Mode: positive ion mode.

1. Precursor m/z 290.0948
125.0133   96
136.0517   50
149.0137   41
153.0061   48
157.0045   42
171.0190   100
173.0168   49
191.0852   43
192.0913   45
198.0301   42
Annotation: Main product ions: 171.0190 C8H8ClO2+, 136.0517 C5H11ClNO+, 125.0133 C7H6Cl+. Tentatively SKF-81, Oc1cc2c(c(Cl)c1O)CCNCC2c1ccccc1 (C16H16ClNO2, [M+H]+). (p = 0.61). Retention time: 194 s.
Chance of each structure for C16H16ClNO2 [M+H]+: SKF-81, Oc1cc2c(c(Cl)c1O)CCNCC2c1ccccc1 61%; Oc1cc2c(c(Cl)c1O)C(c1ccccc1)CNCC2 3%; something else 36%

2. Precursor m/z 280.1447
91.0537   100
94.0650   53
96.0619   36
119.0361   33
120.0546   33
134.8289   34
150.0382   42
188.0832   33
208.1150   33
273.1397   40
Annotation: Tentative composition C17H18N3O+. Much of the strong signal is not assigned to this ion. Retention time: 211 s.

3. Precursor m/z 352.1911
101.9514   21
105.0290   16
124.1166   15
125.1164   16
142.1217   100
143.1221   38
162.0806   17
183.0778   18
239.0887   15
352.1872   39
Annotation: Ion formula C22H26NO3+; adduct and structure open. Much of the strong signal is not assigned to this ion. Retention time: 225 s.

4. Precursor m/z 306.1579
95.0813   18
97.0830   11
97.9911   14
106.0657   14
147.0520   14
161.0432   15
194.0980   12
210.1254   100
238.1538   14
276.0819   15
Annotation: C17H21N3NaO+; most likely C17H21N3O as [M+Na]+. No structure assigned. This ion alone may not settle the call. (p = 0.75). Retention time: 229 s.

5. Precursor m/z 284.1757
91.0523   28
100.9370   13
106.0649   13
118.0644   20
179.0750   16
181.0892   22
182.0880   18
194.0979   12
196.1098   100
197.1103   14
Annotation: Main product ions: 196.1098 C14H14N+, 91.0523 C7H7+. C17H22N3O+; most likely C17H21N3O as [M+H]+. No structure assigned. (p = 0.81). Retention time: 229 s.
Chance of each structure for C17H21N3O [M+H]+: N-(2-aminoethyl)-2-(N-benzylanilino)acetamide, NCCNC(=O)CN(Cc1ccccc1)c1ccccc1 6%; 3-(2-benzylanilino)-N'-hydroxy-2-methylpropanimidamide, CC(CNc1ccccc1Cc1ccccc1)C(N)=NO 5%; Cc1ccc(N(CC(=O)NCCN)c2ccccc2)cc1 (in silico) 3%; something else 86%

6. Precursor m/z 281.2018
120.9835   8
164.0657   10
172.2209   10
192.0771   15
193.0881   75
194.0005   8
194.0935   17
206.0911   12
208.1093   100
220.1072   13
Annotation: Tentatively imipramine, CN(C)CCCN1c2ccccc2CCc2ccccc21 (C19H24N2, [M+H]+). (p = 0.61). Retention time: 237 s.
Chance of each structure for C19H24N2 [M+H]+: imipramine, CN(C)CCCN1c2ccccc2CCc2ccccc21 61%; Propazepine, CN(C)CCCN1Cc2ccccc2Cc2ccccc21 6%; something else 33%

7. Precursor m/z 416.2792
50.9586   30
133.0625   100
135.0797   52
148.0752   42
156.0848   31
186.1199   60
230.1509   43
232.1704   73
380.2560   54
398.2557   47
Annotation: Main product ions: 380.2560 C25H34NO2+, 232.1704 C15H22NO+. Ion formula C25H38NO4+; adduct and structure open. Much of the strong signal is not assigned to this ion. Retention time: 253 s.

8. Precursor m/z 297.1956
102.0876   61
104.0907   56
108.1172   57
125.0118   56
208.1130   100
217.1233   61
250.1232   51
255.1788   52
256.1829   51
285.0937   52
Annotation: Tentative composition C19H25N2O+. This scan alone may not settle the call. Much of the strong signal is not assigned to this ion. Retention time: 255 s.

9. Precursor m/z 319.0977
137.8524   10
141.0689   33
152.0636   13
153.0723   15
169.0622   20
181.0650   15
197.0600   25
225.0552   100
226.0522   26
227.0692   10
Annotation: Fragments: 225.0552 C14H9O3+, 197.0600 C13H9O2+, 141.0689 C11H9+. Tentatively Phenolphthalein, O=C1OC(c2ccc(O)cc2)(c2ccc(O)cc2)c2ccccc21 (C20H14O4, [M+H]+). (p = 0.57). Retention time: 260 s.
Chance of each structure for C20H14O4 [M+H]+: Phenolphthalein, O=C1OC(c2ccc(O)cc2)(c2ccc(O)cc2)c2ccccc21 57%; 3-(2-hydroxyphenyl)-3-(4-hydroxyphenyl)-2-benzofuran-1-one, O=C1OC(c2ccc(O)cc2)(c2ccccc2O)c2ccccc21 13%; 3,3-bis(3-hydroxyphenyl)-2-benzofuran-1-one, O=C1OC(c2cccc(O)c2)(c2cccc(O)c2)c2ccccc21 3%; something else 27%

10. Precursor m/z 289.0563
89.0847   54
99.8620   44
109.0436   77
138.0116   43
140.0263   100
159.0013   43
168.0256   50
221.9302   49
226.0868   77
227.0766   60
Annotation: Tentatively Norfludiazepam, O=C1CN=C(c2ccccc2F)c2cc(Cl)ccc2N1 (C15H10ClFN2O, [M+H]+). Retention time: 271 s.

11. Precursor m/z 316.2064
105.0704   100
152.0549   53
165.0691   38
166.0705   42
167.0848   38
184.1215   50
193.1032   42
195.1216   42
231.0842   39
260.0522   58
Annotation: Tentatively fendiline, CC(NCCC(c1ccccc1)c1ccccc1)c1ccccc1 (C23H25N, [M+H]+). Much of the strong signal is not assigned to this ion. Retention time: 272 s.

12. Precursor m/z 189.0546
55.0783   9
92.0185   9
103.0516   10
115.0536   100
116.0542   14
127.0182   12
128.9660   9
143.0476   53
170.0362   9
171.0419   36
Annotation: Fragment formulas: 171.0419 C11H7O2+, 143.0476 C10H7O+, 115.0536 C9H7+. C11H9O3+; most likely C11H8O3 as [M+H]+. No structure assigned. (p = 0.84). Retention time: 291 s.

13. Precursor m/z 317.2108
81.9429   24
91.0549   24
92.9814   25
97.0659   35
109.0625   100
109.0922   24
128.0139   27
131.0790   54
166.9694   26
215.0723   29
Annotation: Peaks explained: 97.0659 C6H9O+, 91.0549 C7H7+. Tentative composition C20H29O3+. Much of the strong signal is not assigned to this ion. Retention time: 300 s.

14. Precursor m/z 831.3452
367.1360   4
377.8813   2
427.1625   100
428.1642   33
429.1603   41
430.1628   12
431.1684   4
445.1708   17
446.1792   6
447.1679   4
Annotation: Tentatively chlormadinone acetate, CC(=O)OC1(C(C)=O)CCC2C3C=C(Cl)C4=CC(=O)CCC4(C)C3CCC21C (C23H29ClO4, [2M+Na]+). This ion alone may not settle the call. (p = 0.64). Retention time: 341 s.

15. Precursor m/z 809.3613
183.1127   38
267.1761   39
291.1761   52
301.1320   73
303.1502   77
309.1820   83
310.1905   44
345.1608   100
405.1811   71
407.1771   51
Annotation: Tentatively chlormadinone acetate, CC(=O)OC1(C(C)=O)CCC2C3C=C(Cl)C4=CC(=O)CCC4(C)C3CCC21C (C23H29ClO4, [2M+H]+). This ion alone may not settle the call. (p = 0.60). Retention time: 341 s.

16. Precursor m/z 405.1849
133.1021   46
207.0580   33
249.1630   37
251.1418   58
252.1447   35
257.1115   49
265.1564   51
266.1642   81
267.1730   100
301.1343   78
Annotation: [M+H]+ of C23H29ClO4, probably chlormadinone acetate, CC(=O)OC1(C(C)=O)CCC2C3C=C(Cl)C4=CC(=O)CCC4(C)C3CCC21C. Class: Steroids and steroid derivatives. (p = 0.70). Retention time: 342 s.
Chance of each structure for C23H29ClO4 [M+H]+: chlormadinone acetate, CC(=O)OC1(C(C)=O)CCC2C3C=C(Cl)C4=CC(=O)CCC4(C)C3CCC21C 70%; CC(=O)OC1CC2C3C=C(Cl)C4=CC(=O)CCC4(C)C3CCC2(C)C1C(C)=O 6%; something else 24%

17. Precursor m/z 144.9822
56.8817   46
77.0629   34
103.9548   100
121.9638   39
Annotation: Likely inorganic or metal-containing ion. This scan alone may not settle the call. (p = 0.66). Retention time: 403 s.

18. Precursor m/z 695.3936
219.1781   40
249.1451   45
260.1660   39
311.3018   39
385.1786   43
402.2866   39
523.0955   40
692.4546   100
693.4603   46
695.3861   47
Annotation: Tentative composition C39H60KO8+. This ion alone may not settle the call. Much of the strong signal is not assigned to this ion. Retention time: 420 s.

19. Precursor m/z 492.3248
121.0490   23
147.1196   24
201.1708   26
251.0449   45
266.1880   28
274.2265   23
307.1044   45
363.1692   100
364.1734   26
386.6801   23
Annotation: Tentative composition C28H47NO4P+. The call may need more than this one scan. Retention time: 461 s.

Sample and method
Acquired on: maXis
Preparation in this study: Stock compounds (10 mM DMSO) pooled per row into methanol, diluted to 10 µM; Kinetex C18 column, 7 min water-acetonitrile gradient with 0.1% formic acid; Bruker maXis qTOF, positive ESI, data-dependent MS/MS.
Extract: methanol
Run type: standard
Dose: 10 µM
Dataset: NIH Pharmacologically Active Library
